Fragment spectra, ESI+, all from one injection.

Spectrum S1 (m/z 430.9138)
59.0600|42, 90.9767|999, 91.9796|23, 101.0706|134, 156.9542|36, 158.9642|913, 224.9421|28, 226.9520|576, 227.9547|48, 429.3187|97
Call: Likely salt cluster ion: C6H6O12Na7+. It comes off at 22.0 min.

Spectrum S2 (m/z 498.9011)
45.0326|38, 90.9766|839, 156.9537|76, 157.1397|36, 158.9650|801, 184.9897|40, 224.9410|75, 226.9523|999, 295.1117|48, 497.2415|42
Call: Likely salt cluster ion: C7H3O10F6Na6+. It comes off at 22.0 min.

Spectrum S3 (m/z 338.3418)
55.0539|524 [C4H7+], 57.0696|999 [C4H9+], 69.0691|645 [C5H9+], 81.0698|447 [C6H9+], 83.0854|763 [C6H11+], 95.0864|555 [C7H11+], 97.1008|841 [C7H13+], 100.0773|478, 111.1170|410 [C8H15+], 114.0914|866 [C6H12NO+]
Call: A weak lead: FA 22:1 amide, C22H43NO, [M+H]+. It comes off at 22.1 min.

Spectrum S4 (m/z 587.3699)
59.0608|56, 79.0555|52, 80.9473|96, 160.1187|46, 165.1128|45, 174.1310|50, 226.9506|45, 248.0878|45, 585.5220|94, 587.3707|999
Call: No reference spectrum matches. No formula scored well. Small ions: 59.0608 C2H7N2+. It comes off at 21.8 min.

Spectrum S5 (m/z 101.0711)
58.0649|76 [C3H8N+ (loss of HNCO)], 59.0598|999 [C2H7N2+ (loss of C2H2O)], 60.0440|33, 72.0799|45, 74.0960|105
Call: Likely formula C4H8N2O ([M+H]+, ion C4H9N2O+). It comes off at 21.8 min.

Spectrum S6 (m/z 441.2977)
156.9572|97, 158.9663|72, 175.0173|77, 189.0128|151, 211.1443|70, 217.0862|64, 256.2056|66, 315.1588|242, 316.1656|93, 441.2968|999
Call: Best ion formula, uncertain: C26H42NaO4+. It comes off at 22.1 min.

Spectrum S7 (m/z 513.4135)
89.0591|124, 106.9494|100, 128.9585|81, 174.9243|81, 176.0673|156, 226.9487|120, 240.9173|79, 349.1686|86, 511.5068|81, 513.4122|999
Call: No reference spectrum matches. No formula scored well. Small ions: 89.0591 C4H9O2+. Commonly read as 89.0591 (polyethylene glycol unit), though other structures fit. It comes off at 21.8 min.

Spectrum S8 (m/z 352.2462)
80.9475|291, 81.0178|999 [CH5O4+], 90.9768|422, 94.0266|238 [C3H5NNaO+], 150.0888|314 [C7H13NNaO+], 156.9555|169, 165.1146|158 [C10H15NO+•], 194.1167|688, 195.1199|155, 210.1108|173 [C9H17NNaO3+ (loss of C9H18O)]
Call: Likely formula C18H35NO4 ([M+Na]+, ion C18H35NNaO4+). A better scan would help confirm this. It comes off at 21.9 min.
Structure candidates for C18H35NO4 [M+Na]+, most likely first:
CCCCCCCCC1OOC(CCCCCCCC(N)=O)O1 (in silico) 14%
not listed 86%

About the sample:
Source: Pseudomonas aeruginosa
Mass spectrometer: timsTOF Pro
Extract: methanol
Time: grown to OD600 about 2
Material: bacterial cell pellet
Method: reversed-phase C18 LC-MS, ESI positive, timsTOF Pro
Medium: LB medium
Strain: isolate Psae1439
Project: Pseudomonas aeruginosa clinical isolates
